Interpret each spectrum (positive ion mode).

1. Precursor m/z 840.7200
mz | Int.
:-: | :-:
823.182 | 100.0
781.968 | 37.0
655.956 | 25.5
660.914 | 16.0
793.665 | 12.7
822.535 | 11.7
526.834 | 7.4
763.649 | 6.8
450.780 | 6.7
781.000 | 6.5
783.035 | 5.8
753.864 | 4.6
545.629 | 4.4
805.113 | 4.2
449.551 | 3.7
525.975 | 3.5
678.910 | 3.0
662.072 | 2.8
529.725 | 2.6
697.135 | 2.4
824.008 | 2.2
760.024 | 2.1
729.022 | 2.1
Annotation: Ion formula probably C50H98NO8+. This scan alone may not settle the call. Some main peaks are unassigned, so the spectrum may be mixed. It comes off at 3938 s.

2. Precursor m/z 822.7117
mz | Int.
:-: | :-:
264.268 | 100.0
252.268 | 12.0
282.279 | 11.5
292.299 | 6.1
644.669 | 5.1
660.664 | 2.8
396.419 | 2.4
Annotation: Tentatively the lipid HexCer 44:1;O2 (C50H97NO8, [M+H-H2O]+). It comes off at 3945 s.

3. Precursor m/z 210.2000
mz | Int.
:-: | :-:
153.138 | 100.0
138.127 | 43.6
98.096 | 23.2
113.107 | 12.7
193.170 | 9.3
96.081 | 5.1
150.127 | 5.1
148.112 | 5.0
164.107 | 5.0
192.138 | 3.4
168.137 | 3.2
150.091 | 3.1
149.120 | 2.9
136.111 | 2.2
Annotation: Not annotated. It comes off at 3946 s.

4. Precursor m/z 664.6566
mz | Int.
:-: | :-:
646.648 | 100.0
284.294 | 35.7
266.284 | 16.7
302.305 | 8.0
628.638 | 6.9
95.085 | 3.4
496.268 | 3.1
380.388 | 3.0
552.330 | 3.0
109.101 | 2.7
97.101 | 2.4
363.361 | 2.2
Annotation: Tentatively the lipid Cer 43:1;O2 (C43H85NO3, [M+H]+). It comes off at 3948 s.

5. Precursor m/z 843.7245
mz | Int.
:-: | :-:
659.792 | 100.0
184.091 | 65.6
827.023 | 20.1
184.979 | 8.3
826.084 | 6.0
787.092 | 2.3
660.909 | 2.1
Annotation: Ion formula probably C49H100N2O6P+. This scan alone may not settle the call. Some main peaks are unassigned, so the spectrum may be mixed. It comes off at 3953 s.

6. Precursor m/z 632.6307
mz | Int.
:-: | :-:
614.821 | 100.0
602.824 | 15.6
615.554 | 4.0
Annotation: Composition C42H82NO2+; not identified further. This scan alone may not settle the call. Some main peaks are unassigned, so the spectrum may be mixed. It comes off at 3958 s.

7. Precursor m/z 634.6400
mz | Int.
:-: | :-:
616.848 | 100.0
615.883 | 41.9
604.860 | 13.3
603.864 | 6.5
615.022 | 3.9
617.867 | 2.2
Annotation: Ion formula probably C42H82NO2+. The selected precursor is its M+2 isotope peak. It comes off at 3961 s.

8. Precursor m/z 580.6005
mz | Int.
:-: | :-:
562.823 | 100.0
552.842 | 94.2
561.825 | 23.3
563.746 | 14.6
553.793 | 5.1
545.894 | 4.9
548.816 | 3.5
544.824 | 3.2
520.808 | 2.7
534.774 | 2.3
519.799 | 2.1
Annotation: Composition C38H78NO2+; not identified further. This scan alone may not settle the call. It comes off at 3965 s.

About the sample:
Species: Homo sapiens
Mass spectrometer: LTQ Orbitrap Velos
Material: primary human airway epithelial cells
Time: 0 h
Treatment: mock infection
Method: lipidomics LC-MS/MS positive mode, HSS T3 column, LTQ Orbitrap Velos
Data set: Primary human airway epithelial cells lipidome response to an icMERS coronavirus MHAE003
